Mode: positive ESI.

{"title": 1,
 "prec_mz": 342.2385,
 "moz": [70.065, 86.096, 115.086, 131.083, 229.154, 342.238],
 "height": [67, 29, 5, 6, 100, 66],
 "ion": ["C4H8N+", "C5H12N+", "C5H11N2O+", "", "C11H21N2O3+ (C6H11NO lost)", "C17H32N3O4+ (precursor)"]}
Call: Tentatively diprotin A, CCC(C)C(N)C(=O)N1CCCC1C(=O)NC(C(=O)O)C(C)CC or a related isomer (C17H31N3O4, [M+H]+). RT = 100 s.
Chance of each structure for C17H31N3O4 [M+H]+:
- diprotin A, CCC(C)C(N)C(=O)N1CCCC1C(=O)NC(C(=O)O)C(C)CC: 51%
- Leu-Pro-Ile, CCC(C)C(NC(=O)C1CCCN1C(=O)C(N)CC(C)C)C(=O)O: 8%
- Ile-Pro-Leu, CCC(C)C(N)C(=O)N1CCCC1C(=O)NC(CC(C)C)C(=O)O: 4%
- something else: 37%

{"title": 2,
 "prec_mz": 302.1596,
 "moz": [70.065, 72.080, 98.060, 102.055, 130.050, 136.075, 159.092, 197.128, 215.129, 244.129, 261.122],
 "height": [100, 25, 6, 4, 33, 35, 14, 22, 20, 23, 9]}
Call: By mass alone: 159.092 C10H11N2+, 136.075 C8H10NO+, 130.050 C5H8NO3+, 98.060 C5H8NO+, 72.080 C4H10N+, 70.065 C4H8N+. Possible markers: 136.075 (tyrosine immonium), 70.065 (proline immonium). RT = 167 s

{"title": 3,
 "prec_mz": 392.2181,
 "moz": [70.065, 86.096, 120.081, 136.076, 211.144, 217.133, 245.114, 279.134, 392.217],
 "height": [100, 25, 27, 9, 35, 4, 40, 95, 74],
 "ion": ["C4H8N+", "C5H12N+", "C8H10N+", "C8H10NO+", "C11H19N2O2+ (C9H11NO3 lost)", "C13H17N2O+ (C7H13NO4 lost)", "", "C14H19N2O4+ (C6H11NO lost)", "C20H30N3O5+ (precursor)"]}
Call: Tentatively Ile-Pro-Tyr, CCC(C)C(N)C(=O)N1CCCC1C(=O)NC(Cc1ccc(O)cc1)C(=O)O or a related isomer (C20H29N3O5, [M+H]+). Class: Carboxylic acids and derivatives. RT = 190 s.
Chance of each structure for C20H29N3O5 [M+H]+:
- Ile-Pro-Tyr, CCC(C)C(N)C(=O)N1CCCC1C(=O)NC(Cc1ccc(O)cc1)C(=O)O: 29%
- Leu-Pro-Tyr, CC(C)CC(N)C(=O)N1CCCC1C(=O)NC(Cc1ccc(O)cc1)C(=O)O: 15%
- something else: 56%

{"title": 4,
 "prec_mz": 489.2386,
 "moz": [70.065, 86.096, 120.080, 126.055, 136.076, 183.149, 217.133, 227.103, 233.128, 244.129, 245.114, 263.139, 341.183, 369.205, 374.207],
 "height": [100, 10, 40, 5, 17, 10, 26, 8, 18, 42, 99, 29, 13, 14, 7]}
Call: By mass alone: 136.076 C8H10NO+, 126.055 C6H8NO2+, 120.080 C8H10N+, 86.096 C5H12N+, 70.065 C4H8N+. Possible markers: 136.076 (tyrosine immonium), 120.080 (phenylalanine immonium), 70.065 (proline immonium). Formula candidates: C24H38N2NaO5S+, score 0.18. RT = 192 s

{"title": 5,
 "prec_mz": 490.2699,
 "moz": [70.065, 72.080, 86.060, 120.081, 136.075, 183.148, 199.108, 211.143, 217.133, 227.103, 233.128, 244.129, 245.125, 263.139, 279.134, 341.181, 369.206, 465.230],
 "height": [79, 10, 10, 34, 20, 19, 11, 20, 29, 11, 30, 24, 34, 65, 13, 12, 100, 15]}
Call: By mass alone: 136.075 C8H10NO+, 120.081 C8H10N+, 86.060 C4H8NO+, 72.080 C4H10N+, 70.065 C4H8N+. Possible markers: 136.075 (tyrosine immonium), 120.081 (phenylalanine immonium), 70.065 (proline immonium). RT = 202 s

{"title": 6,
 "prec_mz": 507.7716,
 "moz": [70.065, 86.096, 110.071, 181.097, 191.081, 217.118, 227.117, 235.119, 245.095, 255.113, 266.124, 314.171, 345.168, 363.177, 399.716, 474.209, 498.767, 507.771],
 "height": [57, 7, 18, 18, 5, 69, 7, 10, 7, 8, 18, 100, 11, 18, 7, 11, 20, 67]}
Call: By mass alone: 110.071 C5H8N3+, 86.096 C5H12N+, 70.065 C4H8N+. Possible markers: 110.071 (histidine immonium), 70.065 (proline immonium). RT = 232 s

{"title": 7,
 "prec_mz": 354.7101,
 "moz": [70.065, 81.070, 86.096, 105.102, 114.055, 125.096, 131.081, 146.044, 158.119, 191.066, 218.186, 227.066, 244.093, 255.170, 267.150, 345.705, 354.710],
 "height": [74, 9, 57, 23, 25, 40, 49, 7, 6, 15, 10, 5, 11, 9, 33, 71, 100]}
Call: By mass alone: 131.081 C5H11N2O2+, 125.096 C8H13O+, 114.055 C5H8NO2+, 105.102 C4H13N2O+, 86.096 C5H12N+, 81.070 C6H9+, 70.065 C4H8N+. Possible markers: 86.096 (leucine or isoleucine immonium), 70.065 (proline immonium). RT = 281 s

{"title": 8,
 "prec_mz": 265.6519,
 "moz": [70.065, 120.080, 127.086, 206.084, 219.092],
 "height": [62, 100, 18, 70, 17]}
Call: Unassigned. RT = 293 s

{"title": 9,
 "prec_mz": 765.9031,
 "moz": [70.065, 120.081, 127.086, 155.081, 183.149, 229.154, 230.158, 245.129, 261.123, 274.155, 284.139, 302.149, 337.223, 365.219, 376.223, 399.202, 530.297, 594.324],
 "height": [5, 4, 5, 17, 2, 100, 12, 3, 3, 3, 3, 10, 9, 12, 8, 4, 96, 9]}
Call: By mass alone: 155.081 C7H11N2O2+, 127.086 C6H11N2O+, 70.065 C4H8N+. RT = 319 s

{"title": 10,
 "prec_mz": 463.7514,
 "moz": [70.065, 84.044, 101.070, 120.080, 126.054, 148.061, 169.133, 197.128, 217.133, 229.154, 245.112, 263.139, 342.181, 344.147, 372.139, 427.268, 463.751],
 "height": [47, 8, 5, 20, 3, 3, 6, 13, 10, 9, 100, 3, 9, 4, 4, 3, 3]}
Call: By mass alone: 169.133 C9H17N2O+, 120.080 C8H10N+, 101.070 C4H9N2O+, 84.044 C4H6NO+, 70.065 C4H8N+. Possible markers: 120.080 (phenylalanine immonium), 70.065 (proline immonium). RT = 334 s

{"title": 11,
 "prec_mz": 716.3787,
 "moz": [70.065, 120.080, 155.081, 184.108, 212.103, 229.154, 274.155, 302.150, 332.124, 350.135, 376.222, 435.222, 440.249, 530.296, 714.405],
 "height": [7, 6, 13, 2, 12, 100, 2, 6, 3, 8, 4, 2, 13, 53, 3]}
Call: By mass alone: 155.081 C7H11N2O2+, 120.080 C8H10N+, 70.065 C4H8N+. RT = 336 s

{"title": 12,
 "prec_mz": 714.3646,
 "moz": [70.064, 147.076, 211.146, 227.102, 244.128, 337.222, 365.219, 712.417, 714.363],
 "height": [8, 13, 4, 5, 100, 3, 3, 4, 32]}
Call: By mass alone: 147.076 C5H11N2O3+, 70.064 C4H8N+. RT = 386 s

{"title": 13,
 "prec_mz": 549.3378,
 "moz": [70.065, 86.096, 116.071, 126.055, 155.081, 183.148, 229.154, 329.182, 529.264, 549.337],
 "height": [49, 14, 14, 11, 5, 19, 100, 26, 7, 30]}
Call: By mass alone: 126.055 C6H8NO2+, 116.071 C5H10NO2+, 86.096 C5H12N+, 70.065 C4H8N+. Possible markers: 70.065 (proline immonium). Formula candidates: C26H49N2O10+, score 0.14. RT = 391 s

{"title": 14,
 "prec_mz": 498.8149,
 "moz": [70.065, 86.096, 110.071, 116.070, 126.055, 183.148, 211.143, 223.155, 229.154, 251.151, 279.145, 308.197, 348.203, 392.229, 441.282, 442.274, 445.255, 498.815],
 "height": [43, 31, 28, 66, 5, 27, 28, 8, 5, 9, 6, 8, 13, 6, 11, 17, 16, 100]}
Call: By mass alone: 126.055 C6H8NO2+, 116.070 C5H10NO2+, 110.071 C5H8N3+, 86.096 C5H12N+, 70.065 C4H8N+. Possible markers: 110.071 (histidine immonium), 86.096 (leucine or isoleucine immonium), 70.065 (proline immonium). RT = 410 s

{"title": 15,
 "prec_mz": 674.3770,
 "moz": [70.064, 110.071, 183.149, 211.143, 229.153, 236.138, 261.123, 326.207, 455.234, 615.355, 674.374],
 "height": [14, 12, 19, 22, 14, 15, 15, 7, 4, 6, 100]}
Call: By mass alone: 110.071 C5H8N3+, 70.064 C4H8N+. Possible markers: 110.071 (histidine immonium), 70.064 (proline immonium). RT = 451 s

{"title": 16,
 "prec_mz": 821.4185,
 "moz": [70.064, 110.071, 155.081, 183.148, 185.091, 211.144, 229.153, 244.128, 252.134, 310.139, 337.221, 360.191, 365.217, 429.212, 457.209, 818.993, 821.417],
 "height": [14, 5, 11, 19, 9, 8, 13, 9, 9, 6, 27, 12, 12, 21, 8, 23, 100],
 "ion": ["C4H8N+", "C5H8N3+", "C7H11N2O2+", "C10H19N2O+", "C8H13N2O3+", "C11H19N2O2+", "", "C8H16N6O3+•", "C12H18N3O3+", "C14H20N3O5+", "C16H33O7+", "C19H26N3O4+", "", "", "", "", "C41H57N8O10+ (precursor)"]}
Call: Best ion formula, uncertain: C41H57N8O10+. RT = 452 s

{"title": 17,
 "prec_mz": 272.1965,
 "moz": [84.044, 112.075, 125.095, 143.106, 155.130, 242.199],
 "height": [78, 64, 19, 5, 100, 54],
 "ion": ["C4H6NO+ (C9H20N2O2 lost)", "C6H10NO+ (C7H16N2O2 lost)", "C8H13O+ (C5H13N3O2 lost)", "C8H15O2+ (C5H11N3O lost)", "", ""]}
Call: C13H26N3O3+; most likely C13H25N3O3 as [M+H]+. No structure assigned. RT = 543 s.
Chance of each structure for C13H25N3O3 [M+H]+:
- CCCCCC=CC(=O)NCC(C(C)C)[N+]([O-])=NO (in silico): 19%
- something else: 81%

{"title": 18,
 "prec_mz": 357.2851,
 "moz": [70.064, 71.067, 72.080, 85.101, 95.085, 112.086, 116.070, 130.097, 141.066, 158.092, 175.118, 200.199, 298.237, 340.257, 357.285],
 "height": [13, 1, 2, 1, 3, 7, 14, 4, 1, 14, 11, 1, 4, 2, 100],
 "ion": ["C4H8N+", "", "C4H10N+", "C6H13+", "C7H11+", "C5H10N3+", "C5H10NO2+", "C5H12N3O+", "C6H9N2O2+", "C6H12N3O2+ (C12H25NO lost)", "C6H15N4O2+ (C12H22O lost)", "", "C17H32NO3+ (CH5N3 lost)", "", "C18H37N4O3+ (precursor)"]}
Call: Tentatively Arg-C12:0, CCCCCCCCCCCC(=O)NC(CCCNC(=N)N)C(=O)O or a related isomer (C18H36N4O3, [M+H]+). Class: Carboxylic acids and derivatives. RT = 544 s.
Chance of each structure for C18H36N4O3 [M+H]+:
- Arg-C12:0, CCCCCCCCCCCC(=O)NC(CCCNC(=N)N)C(=O)O: 68%
- something else: 32%

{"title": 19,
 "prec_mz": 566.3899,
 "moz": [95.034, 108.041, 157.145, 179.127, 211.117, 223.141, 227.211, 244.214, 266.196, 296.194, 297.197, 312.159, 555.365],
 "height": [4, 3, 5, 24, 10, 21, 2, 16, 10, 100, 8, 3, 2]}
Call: No confident match or formula. RT = 558 s

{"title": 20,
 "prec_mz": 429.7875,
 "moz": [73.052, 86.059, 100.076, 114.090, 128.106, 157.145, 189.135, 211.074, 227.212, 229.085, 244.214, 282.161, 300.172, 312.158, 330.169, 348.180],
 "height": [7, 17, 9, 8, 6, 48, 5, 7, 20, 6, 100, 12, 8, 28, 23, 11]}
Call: By mass alone: 100.076 C5H10NO+, 86.059 C4H8NO+. RT = 561 s

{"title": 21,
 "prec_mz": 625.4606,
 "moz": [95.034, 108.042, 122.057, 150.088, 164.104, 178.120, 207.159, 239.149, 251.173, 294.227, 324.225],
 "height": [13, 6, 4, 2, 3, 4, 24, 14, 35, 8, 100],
 "ion": ["C2H7O4+", "C4H7NNaO+", "", "", "", "", "C10H23O4+", "C10H23O6+", "C12H24N2NaO2+", "", "C15H31N3NaO3+"]}
Call: Best ion formula, uncertain: C30H62N6NaO6+. RT = 675 s

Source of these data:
Source: Burkholderia cenocepacia
Instrument: impact II
Extract: C18 solid-phase extraction
Strain: K56-2
Time: 24 h
Dose: 30 uM
Medium: LB
Dataset: Burkholderia trimethoprim SCFM2vsLB
